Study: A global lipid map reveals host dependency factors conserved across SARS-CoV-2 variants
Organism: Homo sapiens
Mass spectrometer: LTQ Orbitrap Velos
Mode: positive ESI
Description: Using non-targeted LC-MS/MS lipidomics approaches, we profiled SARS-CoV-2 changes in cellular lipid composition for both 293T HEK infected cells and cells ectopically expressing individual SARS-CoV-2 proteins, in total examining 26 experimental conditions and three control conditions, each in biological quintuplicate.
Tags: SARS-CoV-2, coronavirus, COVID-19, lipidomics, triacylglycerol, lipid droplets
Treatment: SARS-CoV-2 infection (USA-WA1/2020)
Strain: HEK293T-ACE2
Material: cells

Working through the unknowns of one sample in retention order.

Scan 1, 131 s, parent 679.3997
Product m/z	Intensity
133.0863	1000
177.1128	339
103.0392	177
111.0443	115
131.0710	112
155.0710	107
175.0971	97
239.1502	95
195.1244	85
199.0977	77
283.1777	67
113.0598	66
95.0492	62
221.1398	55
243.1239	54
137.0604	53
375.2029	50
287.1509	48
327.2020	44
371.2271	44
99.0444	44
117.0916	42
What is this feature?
Low-mass fragments fit 155.0710 C8H11O3+, 137.0604 C8H9O2+, 133.0863 C6H13O3+, 131.0710 C6H11O3+, 113.0598 C6H9O2+, 111.0443 C6H7O2+, 103.0392 C4H7O3+, 95.0492 C6H7O+. Possible markers: 133.0863 (polyethylene glycol unit). Formula: undetermined. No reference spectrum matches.

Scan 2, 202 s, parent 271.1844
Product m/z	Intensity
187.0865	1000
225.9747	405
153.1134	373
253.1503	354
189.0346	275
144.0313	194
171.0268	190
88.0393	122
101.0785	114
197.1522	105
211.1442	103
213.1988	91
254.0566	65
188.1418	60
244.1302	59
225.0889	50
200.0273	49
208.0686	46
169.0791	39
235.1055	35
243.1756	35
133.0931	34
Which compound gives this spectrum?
Formula: undetermined. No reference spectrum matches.

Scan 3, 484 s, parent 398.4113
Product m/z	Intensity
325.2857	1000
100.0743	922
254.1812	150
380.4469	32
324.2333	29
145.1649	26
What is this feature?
The ion is C24H52N3O+. A better scan would help confirm this. Some main peaks are unassigned, so the spectrum may be mixed.

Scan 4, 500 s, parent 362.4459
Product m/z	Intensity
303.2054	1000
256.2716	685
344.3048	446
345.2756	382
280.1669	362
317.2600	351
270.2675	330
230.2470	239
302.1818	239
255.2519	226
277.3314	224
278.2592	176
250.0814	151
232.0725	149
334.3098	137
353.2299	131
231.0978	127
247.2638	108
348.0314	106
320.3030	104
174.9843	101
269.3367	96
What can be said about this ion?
Formula: undetermined. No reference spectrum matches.

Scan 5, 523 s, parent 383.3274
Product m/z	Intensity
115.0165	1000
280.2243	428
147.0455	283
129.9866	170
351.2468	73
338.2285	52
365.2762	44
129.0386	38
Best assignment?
The ion is C22H43N2O3+. A better scan would help confirm this.

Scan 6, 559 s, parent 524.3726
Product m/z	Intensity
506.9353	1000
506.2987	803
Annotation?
Tentative composition C26H55NO7P+. Some main peaks are unassigned, so the spectrum may be mixed.

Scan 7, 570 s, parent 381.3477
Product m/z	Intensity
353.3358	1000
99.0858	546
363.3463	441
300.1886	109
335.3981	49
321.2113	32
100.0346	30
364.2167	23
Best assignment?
The ion is C23H45N2O2+. A better scan would help confirm this. Some main peaks are unassigned, so the spectrum may be mixed.

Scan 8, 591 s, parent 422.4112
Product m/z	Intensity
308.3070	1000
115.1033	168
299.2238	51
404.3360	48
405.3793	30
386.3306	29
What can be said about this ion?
Formula candidates: C26H52N3O+ (score 0.18, explains 36%). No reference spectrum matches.

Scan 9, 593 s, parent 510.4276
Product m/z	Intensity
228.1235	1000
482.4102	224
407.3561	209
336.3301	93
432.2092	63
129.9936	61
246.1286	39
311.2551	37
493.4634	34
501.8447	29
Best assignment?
Tentative composition C29H56N3O4+. A better scan would help confirm this. (p = 0.76).
Peak assignments: 228.1235: C11H18NO4+

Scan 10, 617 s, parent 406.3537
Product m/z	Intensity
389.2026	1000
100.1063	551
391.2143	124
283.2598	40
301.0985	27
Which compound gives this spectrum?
Tentative composition C22H48NO5+. This ion alone may not settle the call. Some main peaks are unassigned, so the spectrum may be mixed.

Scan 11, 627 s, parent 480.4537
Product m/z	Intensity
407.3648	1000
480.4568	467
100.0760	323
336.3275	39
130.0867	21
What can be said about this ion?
Formula candidates: C29H58N3O2+ (score 0.52, explains 82%). Top candidate: [M+H]+ of C29H57N3O2. Assuming C29H58N3O2+: peaks explained: 407.3648 C25H47N2O2+, 100.0760 C5H10NO+. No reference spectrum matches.

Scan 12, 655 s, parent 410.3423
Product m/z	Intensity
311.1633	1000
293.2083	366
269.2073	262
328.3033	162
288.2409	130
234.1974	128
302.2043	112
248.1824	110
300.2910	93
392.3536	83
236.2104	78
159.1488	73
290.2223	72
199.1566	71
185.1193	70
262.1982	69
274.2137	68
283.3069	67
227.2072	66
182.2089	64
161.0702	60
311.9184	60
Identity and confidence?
The ion is C28H44NO+. A better scan would help confirm this. Some main peaks are unassigned, so the spectrum may be mixed.

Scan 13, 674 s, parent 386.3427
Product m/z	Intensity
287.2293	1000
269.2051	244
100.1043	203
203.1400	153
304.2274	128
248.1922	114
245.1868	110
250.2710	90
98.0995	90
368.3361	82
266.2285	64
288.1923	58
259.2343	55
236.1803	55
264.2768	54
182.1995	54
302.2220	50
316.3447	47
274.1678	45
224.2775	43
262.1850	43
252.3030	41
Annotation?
The ion is C26H44NO+. A better scan would help confirm this. Some main peaks are unassigned, so the spectrum may be mixed.

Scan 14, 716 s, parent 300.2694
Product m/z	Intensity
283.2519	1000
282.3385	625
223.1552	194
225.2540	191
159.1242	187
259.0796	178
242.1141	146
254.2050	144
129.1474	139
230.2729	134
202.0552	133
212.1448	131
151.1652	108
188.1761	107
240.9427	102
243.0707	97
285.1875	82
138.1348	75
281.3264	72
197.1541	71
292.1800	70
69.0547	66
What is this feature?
Formula: undetermined. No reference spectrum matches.

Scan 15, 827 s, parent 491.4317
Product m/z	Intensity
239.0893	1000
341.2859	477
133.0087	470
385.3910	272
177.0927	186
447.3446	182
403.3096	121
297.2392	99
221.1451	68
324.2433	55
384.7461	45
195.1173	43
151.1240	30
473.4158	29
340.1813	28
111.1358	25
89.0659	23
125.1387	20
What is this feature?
The ion is C28H59O6+. A better scan would help confirm this.

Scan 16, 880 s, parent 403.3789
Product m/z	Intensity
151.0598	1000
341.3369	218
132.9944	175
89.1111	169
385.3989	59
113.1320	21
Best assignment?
The ion is C24H51O4+. A better scan would help confirm this. Some main peaks are unassigned, so the spectrum may be mixed.

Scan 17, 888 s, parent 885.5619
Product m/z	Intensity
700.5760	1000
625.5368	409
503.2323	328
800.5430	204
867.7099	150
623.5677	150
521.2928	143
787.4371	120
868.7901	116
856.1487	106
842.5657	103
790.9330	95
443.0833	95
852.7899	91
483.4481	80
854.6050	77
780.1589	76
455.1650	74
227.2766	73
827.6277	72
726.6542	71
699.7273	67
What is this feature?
Tentative composition C46H82N2O12P+. (p = 0.55).
Peak assignments: 521.2928: C28H44NO6P+•; 625.5368: C45H69O+; 700.5760: C40H78NO8+

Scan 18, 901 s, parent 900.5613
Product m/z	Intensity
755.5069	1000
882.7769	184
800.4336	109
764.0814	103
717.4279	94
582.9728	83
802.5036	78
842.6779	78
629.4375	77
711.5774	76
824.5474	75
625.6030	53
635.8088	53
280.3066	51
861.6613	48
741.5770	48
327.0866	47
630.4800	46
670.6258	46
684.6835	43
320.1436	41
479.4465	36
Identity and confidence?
Tentative composition C47H83NO13P+. This ion alone may not settle the call. (p = 0.69).
Peak assignments: 320.1436: C24H18N+; 327.0866: C18H15O6+; 711.5774: C42H79O8+; 755.5069: C38H76O12P+; 802.5036: C45H73NO9P+ loss of C2H10O4; 824.5474: C45H79NO10P+ loss of C2H4O3

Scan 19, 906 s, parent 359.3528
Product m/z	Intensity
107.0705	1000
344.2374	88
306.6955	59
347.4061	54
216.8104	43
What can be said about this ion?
Low-mass fragments fit 107.0705 C4H11O3+. Formula candidates: C22H47O3+ (score 0.33, explains 51%). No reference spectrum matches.

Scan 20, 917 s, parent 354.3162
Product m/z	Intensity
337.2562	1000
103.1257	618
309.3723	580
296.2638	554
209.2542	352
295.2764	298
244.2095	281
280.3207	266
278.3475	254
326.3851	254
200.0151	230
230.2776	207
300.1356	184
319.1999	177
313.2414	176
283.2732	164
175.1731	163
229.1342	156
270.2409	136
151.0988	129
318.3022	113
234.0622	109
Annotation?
Low-mass fragments fit 151.0988 C7H11N4+. Formula: undetermined. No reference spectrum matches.

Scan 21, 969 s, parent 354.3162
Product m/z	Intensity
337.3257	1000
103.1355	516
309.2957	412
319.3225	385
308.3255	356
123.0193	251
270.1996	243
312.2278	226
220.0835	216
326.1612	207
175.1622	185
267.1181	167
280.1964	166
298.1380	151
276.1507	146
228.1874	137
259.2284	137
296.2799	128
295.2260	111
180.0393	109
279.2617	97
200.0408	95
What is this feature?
Losses from the precursor: CH3NO to 309.2957. Low-mass fragments fit 123.0193 C5H3N2O2+. Formula: undetermined. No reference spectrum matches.

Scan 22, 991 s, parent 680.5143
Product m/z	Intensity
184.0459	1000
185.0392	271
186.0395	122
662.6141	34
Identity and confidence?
Tentative composition C36H73NO8P+. What was isolated is the M+2 isotope of that ion.
